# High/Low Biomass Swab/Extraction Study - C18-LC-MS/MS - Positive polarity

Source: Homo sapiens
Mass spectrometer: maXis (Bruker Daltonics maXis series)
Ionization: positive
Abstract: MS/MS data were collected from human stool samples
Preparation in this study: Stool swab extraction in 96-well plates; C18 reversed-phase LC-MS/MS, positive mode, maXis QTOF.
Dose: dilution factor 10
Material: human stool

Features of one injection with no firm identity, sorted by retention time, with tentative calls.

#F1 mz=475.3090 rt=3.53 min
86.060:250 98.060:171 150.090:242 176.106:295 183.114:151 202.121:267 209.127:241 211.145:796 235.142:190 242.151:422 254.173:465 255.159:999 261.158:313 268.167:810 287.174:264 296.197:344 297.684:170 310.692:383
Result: Fragments with one fitting formula: 98.060 C5H8NO+, 86.060 C4H8NO+. No confident formula. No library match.

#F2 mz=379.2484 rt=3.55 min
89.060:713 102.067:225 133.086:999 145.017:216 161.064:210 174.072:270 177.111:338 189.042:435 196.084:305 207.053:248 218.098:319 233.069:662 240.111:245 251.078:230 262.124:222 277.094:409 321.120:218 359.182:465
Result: Fragments with one fitting formula: 133.086 C6H13O3+, 89.060 C4H9O2+. Commonly read as 133.086 (polyethylene glycol unit), 89.060 (polyethylene glycol unit), though other structures fit. No confident formula. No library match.

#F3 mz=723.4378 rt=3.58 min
87.045:151 89.059:403[C4H9O2+ from *CCOCCO] 103.039:138[C4H7O3+] 131.070:128[C6H11O3+] 133.085:999[C6H13O3+ from *CCOCCOCCO] 134.088:150 152.107:83 177.111:497[C8H17O4+ from *CCOCCOCCOCCO] 199.146:118 221.138:100[C10H21O5+ from *CCOCCOCCOCCOCCO] 235.142:135 261.159:111 284.199:230 287.174:79 369.255:78[C28H33+] 624.411:130 709.463:143 723.435:116[precursor]
Result: Likely HO-PEG16-OH, OCCOCCOCCOCCOCCOCCOCCOCCOCCOCCOCCOCCOCCOCCOCCOCCO (C32H66O17, [M+H]+). Confidence 0.76.
Possible structures for C32H66O17 [M+H]+ (probability): HO-PEG16-OH, OCCOCCOCCOCCOCCOCCOCCOCCOCCOCCOCCOCCOCCOCCOCCOCCO 76%; none of these 24%

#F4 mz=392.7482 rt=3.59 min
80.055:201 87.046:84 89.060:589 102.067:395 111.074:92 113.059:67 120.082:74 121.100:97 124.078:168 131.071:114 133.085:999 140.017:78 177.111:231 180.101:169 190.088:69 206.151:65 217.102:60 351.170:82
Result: Fragments with one fitting formula: 131.071 C6H11O3+, 89.060 C4H9O2+. Commonly read as 89.060 (polyethylene glycol unit), though other structures fit. No confident formula. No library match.

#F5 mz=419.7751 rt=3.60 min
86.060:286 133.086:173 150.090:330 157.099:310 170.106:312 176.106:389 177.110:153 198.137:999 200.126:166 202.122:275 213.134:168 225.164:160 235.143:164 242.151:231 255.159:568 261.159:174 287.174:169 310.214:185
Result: Fragments with one fitting formula: 133.086 C6H13O3+, 86.060 C4H8NO+. Commonly read as 133.086 (polyethylene glycol unit), though other structures fit. No confident formula. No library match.

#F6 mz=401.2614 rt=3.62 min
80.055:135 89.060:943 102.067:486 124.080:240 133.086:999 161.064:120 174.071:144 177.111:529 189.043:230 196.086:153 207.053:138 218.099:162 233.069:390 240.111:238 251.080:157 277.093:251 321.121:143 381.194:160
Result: Fragments with one fitting formula: 133.086 C6H13O3+. Commonly read as 133.086 (polyethylene glycol unit), though other structures fit. No confident formula. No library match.

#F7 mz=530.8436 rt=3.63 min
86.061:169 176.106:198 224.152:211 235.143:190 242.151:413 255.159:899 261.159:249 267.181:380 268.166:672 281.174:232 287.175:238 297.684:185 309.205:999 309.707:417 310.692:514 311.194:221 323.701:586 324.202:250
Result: Fragments with one fitting formula: 86.061 C4H8NO+. No confident formula. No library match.

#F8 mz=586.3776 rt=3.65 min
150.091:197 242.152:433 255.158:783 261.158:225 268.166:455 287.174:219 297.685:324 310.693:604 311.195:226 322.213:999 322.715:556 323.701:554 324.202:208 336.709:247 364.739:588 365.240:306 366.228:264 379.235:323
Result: Fragments with one fitting formula: 150.091 C9H12NO+. No confident formula. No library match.

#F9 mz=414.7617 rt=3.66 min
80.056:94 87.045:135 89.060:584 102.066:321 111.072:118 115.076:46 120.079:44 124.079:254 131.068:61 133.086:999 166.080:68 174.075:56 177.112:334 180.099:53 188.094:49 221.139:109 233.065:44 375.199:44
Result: Fragments with one fitting formula: 133.086 C6H13O3+, 89.060 C4H9O2+. Commonly read as 133.086 (polyethylene glycol unit), 89.060 (polyethylene glycol unit), though other structures fit. No confident formula. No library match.

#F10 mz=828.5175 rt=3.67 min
89.060:257[C4H9O2+] 131.069:82[C6H11O3+] 133.086:999[C6H13O3+] 134.090:74 175.095:105[C8H15O4+] 177.112:573[C8H17O4+] 178.115:49 219.122:70[C10H19O5+] 221.137:191[C10H21O5+] 265.164:121[C12H25O6+] 309.190:64[C14H29O7+] 353.215:57[C16H33O8+] 397.242:44[C18H37O9+] 811.489:344[C36H75O19+ (NH3 lost)] 812.492:143 813.495:42 828.517:419[precursor]
Result: [M+NH4]+ of C36H74O19; best candidate, uncertain: OCCOCCOCCOCCOCCOCCOCCOCCOCCOCCOCCOCCOCCOCCOCCOCCOCCOCCO. Confidence 0.64.
Possible structures for C36H74O19 [M+NH4]+ (probability): OCCOCCOCCOCCOCCOCCOCCOCCOCCOCCOCCOCCOCCOCCOCCOCCOCCOCCO 64%; none of these 36%

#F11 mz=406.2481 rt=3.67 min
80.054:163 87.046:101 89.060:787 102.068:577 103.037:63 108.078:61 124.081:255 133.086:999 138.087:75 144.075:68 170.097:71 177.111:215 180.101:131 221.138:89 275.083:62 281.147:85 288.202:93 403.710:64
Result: Fragments with one fitting formula: 133.086 C6H13O3+. Commonly read as 133.086 (polyethylene glycol unit), though other structures fit. No confident formula. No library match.

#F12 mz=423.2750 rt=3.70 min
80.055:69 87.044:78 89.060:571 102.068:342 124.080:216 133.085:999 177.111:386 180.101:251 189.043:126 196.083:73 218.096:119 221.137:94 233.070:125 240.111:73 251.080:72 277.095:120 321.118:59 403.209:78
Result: Fragments with one fitting formula: 89.060 C4H9O2+, 87.044 C4H7O2+. Commonly read as 89.060 (polyethylene glycol unit), though other structures fit. No confident formula. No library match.

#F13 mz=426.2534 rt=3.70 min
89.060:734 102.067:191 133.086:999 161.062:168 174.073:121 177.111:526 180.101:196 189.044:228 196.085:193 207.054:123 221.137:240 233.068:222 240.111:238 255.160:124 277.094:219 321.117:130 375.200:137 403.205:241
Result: Fragments with one fitting formula: 133.086 C6H13O3+, 89.060 C4H9O2+. Commonly read as 133.086 (polyethylene glycol unit), 89.060 (polyethylene glycol unit), though other structures fit. No confident formula. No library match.

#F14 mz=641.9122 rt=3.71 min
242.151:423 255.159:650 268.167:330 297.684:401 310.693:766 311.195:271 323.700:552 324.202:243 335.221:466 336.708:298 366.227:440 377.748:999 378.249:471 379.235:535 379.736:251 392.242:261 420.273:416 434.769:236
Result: No confident formula. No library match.

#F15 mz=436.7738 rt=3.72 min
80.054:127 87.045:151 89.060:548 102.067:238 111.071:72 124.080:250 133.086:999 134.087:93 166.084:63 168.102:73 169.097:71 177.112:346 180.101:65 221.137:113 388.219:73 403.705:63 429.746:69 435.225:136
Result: Fragments with one fitting formula: 133.086 C6H13O3+, 89.060 C4H9O2+, 87.045 C4H7O2+. Commonly read as 133.086 (polyethylene glycol unit), 89.060 (polyethylene glycol unit), though other structures fit. No confident formula. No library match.

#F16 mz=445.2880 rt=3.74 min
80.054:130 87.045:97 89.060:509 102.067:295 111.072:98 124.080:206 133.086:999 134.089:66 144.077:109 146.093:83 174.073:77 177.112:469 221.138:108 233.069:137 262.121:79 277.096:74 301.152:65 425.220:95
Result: Fragments with one fitting formula: 133.086 C6H13O3+, 89.060 C4H9O2+, 87.045 C4H7O2+. Commonly read as 133.086 (polyethylene glycol unit), 89.060 (polyethylene glycol unit), though other structures fit. No confident formula. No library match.

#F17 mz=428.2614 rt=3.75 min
80.056:349 86.061:324 87.045:167[C4H7O2+] 89.060:758[C4H9O2+] 102.068:668 113.059:173[C6H9O2+] 124.079:420 133.085:999[C6H13O3+] 134.087:165 177.110:449 180.101:277[C10H14NO2+] 200.124:185 209.127:203 255.159:331[C14H23O4+ (C8H15NO3 lost)] 268.167:427[C15H24O4+•] 287.175:256 335.222:165[C20H31O4+ (C2H7NO3 lost)] 377.749:177
Result: Best ion formula, uncertain: C22H38NO7+. This spectrum alone may not be enough to confirm it. Confidence 0.55.

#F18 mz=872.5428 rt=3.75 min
87.044:60[C4H7O2+] 89.060:299[C4H9O2+] 117.090:42[C6H13O2+] 131.070:90[C6H11O3+] 133.086:999[C6H13O3+] 134.090:72 175.096:130[C8H15O4+] 177.112:612[C8H17O4+] 178.113:62 221.137:195[C10H21O5+] 265.163:89[C12H25O6+] 309.190:76[C14H29O7+] 353.216:50[C16H33O8+] 397.241:47[C18H37O9+] 855.515:283[C38H79O20+ (NH3 lost)] 856.517:93 857.521:42 872.542:532[precursor]
Result: [M+NH4]+ of C38H78O20; best candidate, uncertain: OCCOCCOCCOCCOCCOCCOCCOCCOCCOCCOCCOCCOCCOCCOCCOCCOCCOCCOCCO. Class: Organooxygen compounds. Confidence 0.68.
Possible structures for C38H78O20 [M+NH4]+ (probability): OCCOCCOCCOCCOCCOCCOCCOCCOCCOCCOCCOCCOCCOCCOCCOCCOCCOCCOCCO 68%; none of these 32%

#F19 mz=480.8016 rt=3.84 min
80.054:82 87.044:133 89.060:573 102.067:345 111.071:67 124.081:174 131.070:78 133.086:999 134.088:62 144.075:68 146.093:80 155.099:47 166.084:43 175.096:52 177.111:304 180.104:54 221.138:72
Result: Fragments with one fitting formula: 133.086 C6H13O3+, 131.070 C6H11O3+, 89.060 C4H9O2+, 87.044 C4H7O2+. Commonly read as 133.086 (polyethylene glycol unit), 89.060 (polyethylene glycol unit), though other structures fit. No confident formula. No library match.

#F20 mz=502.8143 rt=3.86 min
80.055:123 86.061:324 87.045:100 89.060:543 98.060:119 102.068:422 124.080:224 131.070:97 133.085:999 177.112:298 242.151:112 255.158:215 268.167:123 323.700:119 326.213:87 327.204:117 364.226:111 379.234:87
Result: Fragments with one fitting formula: 131.070 C6H11O3+, 98.060 C5H8NO+. No confident formula. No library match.

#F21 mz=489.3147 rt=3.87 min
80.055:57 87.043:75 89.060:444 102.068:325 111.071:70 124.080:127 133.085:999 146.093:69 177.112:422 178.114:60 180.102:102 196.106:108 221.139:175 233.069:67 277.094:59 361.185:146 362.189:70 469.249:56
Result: Fragments with one fitting formula: 89.060 C4H9O2+, 87.043 C4H7O2+. Commonly read as 89.060 (polyethylene glycol unit), though other structures fit. Formula candidates: C24H45N2O8+ 0.12. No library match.

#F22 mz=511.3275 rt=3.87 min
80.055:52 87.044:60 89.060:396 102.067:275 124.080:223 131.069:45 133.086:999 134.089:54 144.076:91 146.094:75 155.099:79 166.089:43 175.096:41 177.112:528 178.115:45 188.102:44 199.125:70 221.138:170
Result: Fragments with one fitting formula: 144.076 C5H10N3O2+, 133.086 C6H13O3+, 87.044 C4H7O2+. Commonly read as 133.086 (polyethylene glycol unit), though other structures fit. No confident formula. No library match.

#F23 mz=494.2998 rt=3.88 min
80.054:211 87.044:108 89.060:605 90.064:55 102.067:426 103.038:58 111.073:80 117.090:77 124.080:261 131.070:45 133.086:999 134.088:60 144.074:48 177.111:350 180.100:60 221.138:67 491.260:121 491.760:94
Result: Fragments with one fitting formula: 133.086 C6H13O3+, 103.038 C4H7O3+, 89.060 C4H9O2+, 87.044 C4H7O2+. Commonly read as 133.086 (polyethylene glycol unit), 89.060 (polyethylene glycol unit), though other structures fit. No confident formula. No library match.

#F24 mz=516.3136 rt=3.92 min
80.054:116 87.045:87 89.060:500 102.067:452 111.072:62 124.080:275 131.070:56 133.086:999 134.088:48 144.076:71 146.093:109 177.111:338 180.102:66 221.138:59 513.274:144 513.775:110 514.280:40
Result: Fragments with one fitting formula: 144.076 C5H10N3O2+, 133.086 C6H13O3+, 131.070 C6H11O3+, 89.060 C4H9O2+. Commonly read as 133.086 (polyethylene glycol unit), 89.060 (polyethylene glycol unit), though other structures fit. No confident formula. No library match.

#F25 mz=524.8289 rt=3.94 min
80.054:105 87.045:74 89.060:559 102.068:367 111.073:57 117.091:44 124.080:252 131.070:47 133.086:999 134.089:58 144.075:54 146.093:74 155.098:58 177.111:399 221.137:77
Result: Fragments with one fitting formula: 133.086 C6H13O3+, 89.060 C4H9O2+. Commonly read as 133.086 (polyethylene glycol unit), 89.060 (polyethylene glycol unit), though other structures fit. No confident formula. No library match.
